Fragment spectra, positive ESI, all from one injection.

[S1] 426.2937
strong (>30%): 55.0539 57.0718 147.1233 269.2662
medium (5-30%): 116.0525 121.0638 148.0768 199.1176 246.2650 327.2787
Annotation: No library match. No confident formula. Fragments with one fitting formula: 147.1233 C5H15N4O+, 55.0539 C4H7+. Elutes at 185 s.

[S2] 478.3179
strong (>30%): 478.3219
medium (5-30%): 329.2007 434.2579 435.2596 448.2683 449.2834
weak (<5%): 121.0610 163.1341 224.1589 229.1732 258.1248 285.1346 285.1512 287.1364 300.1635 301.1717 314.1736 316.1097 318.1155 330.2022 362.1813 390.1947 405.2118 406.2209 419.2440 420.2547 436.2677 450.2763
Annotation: C33H40N3+; most likely C33H39N3 as [M+H]+. No structure assigned. Likely class: Benzene and substituted derivatives. Elutes at 189 s.
Assigned peaks: 258.1248: C19H16N+ | 301.1717: C21H21N2+ | 329.2007: C23H25N2+ | 419.2440: C30H31N2+ (C3H9N lost) | 434.2579: C30H32N3+ (C3H8 lost) | 478.3219: precursor
Chance of each structure: CCN=C1C=CC(=C(c2ccc(N(CC)CC)cc2)c2ccc(N(CC)CC)cc2)c2ccccc21 as [M+H]+ (0.53) | cascade blue, CCNc1cc(C(=C2C=CC(=[N+](CC)CC)C=C2)c2ccc(N(CC)CC)cc2)cc2ccccc12 as [M]+ (0.08) | CCN=C1C=C(c2ccc(N(CC)CC)cc2)C(=Cc2ccc(N(CC)CC)cc2)c2ccccc21 as [M+H]+ (0.06) | none of these (0.33)

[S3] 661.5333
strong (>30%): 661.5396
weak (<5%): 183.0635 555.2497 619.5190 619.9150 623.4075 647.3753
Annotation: Best ion formula, uncertain: C39H74NaO6+. This scan alone may not settle the call. Elutes at 219 s.

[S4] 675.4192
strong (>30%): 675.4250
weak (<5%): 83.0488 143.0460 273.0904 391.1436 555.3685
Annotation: C40H60NaO7+; most likely C40H60O7 as [M+Na]+. No structure assigned. This scan alone may not settle the call. Elutes at 194 s.
Assigned peaks: 83.0488: C5H7O+ | 143.0460: C8H8NaO+ | 675.4250: precursor

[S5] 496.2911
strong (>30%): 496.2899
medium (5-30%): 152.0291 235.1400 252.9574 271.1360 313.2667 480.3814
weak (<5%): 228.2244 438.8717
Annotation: Best ion formula, uncertain: C28H44NNaO3P+. This ion alone may not settle the call. Elutes at 179 s.

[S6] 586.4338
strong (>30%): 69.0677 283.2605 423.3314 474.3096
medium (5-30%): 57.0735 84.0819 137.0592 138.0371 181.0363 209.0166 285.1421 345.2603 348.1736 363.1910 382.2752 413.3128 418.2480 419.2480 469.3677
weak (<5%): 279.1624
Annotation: Best ion formula, uncertain: C36H61NO3P+. This scan alone may not settle the call. Elutes at 217 s.

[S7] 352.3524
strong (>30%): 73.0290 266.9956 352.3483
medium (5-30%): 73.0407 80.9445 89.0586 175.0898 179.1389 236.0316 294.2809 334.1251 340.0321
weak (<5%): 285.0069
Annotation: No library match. No confident formula. Fragments with one fitting formula: 89.0586 C4H9O2+, 73.0407 C2H5N2O+, 73.0290 C3H5O2+. Often a marker: 89.0586 (polyethylene glycol unit); isomers are possible. Elutes at 214 s.

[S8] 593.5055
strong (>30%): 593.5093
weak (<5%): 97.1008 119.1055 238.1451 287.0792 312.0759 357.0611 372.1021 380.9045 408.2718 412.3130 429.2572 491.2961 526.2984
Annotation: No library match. No confident formula. Fragments with one fitting formula: 119.1055 C6H15O2+, 97.1008 C7H13+. Elutes at 181 s.

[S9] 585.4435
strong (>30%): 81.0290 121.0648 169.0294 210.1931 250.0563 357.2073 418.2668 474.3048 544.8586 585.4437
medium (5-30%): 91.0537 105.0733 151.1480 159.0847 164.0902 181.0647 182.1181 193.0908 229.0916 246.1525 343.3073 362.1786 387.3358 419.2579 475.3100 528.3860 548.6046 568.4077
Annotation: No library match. No confident formula. Fragments with one fitting formula: 151.1480 C11H19+. Elutes at 212 s.

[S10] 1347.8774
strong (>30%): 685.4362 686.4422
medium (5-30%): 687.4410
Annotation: Ion formula C84H126NaO8P2+; adduct and structure open. This ion alone may not settle the call. Some main peaks are unassigned, so the spectrum may be mixed. Elutes at 229 s.

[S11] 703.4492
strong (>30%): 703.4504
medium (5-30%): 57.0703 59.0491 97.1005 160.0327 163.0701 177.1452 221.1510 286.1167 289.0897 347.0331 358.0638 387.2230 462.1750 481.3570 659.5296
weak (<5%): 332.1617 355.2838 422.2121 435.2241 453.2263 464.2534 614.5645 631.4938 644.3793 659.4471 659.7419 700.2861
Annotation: Best ion formula, uncertain: C42H64NaO7+. This scan alone may not settle the call. Elutes at 202 s.

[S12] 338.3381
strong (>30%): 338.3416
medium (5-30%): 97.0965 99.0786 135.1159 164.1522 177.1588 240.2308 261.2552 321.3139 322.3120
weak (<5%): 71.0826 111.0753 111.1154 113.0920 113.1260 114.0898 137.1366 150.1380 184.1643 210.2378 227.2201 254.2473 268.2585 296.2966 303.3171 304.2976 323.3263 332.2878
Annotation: C22H44NO+; most likely C22H43NO as [M+H]+. No structure assigned. This scan alone may not settle the call. Elutes at 225 s.
Assigned peaks: 99.0786: C6H11O+ | 111.1154: C8H15+ | 114.0898: C6H12NO+ | 135.1159: C10H15+ | 240.2308: C15H30NO+ (C7H14 lost) | 254.2473: C16H32NO+ (C6H12 lost) | 261.2552: C19H33+ (C3H11NO lost) | 296.2966: C19H38NO+ (C3H6 lost) | 304.2976: C21H38N+ (CH6O lost) | 321.3139: C22H41O+ (NH3 lost) | 322.3120: C21H40NO+ (CH4 lost) | 338.3416: precursor

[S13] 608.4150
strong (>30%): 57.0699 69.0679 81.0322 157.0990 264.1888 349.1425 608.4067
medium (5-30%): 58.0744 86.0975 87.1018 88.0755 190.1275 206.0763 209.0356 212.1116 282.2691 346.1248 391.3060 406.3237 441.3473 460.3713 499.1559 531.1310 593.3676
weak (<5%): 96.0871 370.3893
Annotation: Best ion formula, uncertain: C36H60NNaO3P+. This ion alone may not settle the call. Elutes at 218 s.

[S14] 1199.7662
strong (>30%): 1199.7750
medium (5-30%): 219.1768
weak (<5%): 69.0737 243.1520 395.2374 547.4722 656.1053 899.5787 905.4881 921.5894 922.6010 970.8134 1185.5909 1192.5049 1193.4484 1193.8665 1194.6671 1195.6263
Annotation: Best ion formula, uncertain: C73H108NaO12+. This scan alone may not settle the call. Elutes at 205 s.

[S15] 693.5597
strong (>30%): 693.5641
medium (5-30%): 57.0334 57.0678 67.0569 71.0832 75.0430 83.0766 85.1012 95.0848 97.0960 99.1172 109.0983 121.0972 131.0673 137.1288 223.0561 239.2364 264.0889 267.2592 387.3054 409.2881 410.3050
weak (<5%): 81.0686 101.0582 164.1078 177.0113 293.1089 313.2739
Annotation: C40H78NaO7+; most likely C40H78O7 as [M+Na]+. No structure assigned. This scan alone may not settle the call. Elutes at 217 s.
Assigned peaks: 57.0334: C3H5O+ | 75.0430: C3H7O2+ | 85.1012: C6H13+ | 95.0848: C7H11+ | 99.1172: C7H15+ | 101.0582: C5H9O2+ | 239.2364: C16H31O+ | 313.2739: C19H37O3+ | 387.3054: C22H43O5+ | 409.2881: C22H42NaO5+ | 693.5641: precursor

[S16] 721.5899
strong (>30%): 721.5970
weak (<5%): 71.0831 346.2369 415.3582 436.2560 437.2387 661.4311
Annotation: Best ion formula, uncertain: C51H77O2+. This scan alone may not settle the call. Elutes at 206 s.

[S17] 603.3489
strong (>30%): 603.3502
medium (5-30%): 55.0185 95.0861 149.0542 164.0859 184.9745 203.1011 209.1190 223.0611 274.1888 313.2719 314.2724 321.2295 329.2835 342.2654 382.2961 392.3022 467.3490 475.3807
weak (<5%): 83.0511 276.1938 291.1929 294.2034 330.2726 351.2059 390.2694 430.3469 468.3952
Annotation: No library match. No confident formula. Fragments with one fitting formula: 95.0861 C7H11+, 55.0185 C3H3O+. Elutes at 199 s.

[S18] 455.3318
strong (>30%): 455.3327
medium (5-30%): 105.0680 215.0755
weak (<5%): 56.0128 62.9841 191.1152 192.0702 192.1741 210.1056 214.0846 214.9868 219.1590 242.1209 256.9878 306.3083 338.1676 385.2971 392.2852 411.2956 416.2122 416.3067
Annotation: Best ion formula, uncertain: C24H48NaO6+. This scan alone may not settle the call. Elutes at 175 s.

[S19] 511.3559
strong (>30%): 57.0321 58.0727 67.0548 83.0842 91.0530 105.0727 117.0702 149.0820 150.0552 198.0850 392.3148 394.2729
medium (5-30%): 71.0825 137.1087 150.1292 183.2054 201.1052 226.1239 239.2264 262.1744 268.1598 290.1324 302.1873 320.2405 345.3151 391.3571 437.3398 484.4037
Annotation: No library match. Candidate ion formulas, none certain: C28H51N2O4S+ 0.10. Fragments with one fitting formula: 117.0702 C9H9+, 83.0842 C6H11+, 67.0548 C5H7+, 57.0321 C3H5O+. Elutes at 182 s.

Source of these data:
Source: Antarctic bacteria
Instrument: Agilent QTOF
Treatment: sodium nitroprusside (SNP)
Data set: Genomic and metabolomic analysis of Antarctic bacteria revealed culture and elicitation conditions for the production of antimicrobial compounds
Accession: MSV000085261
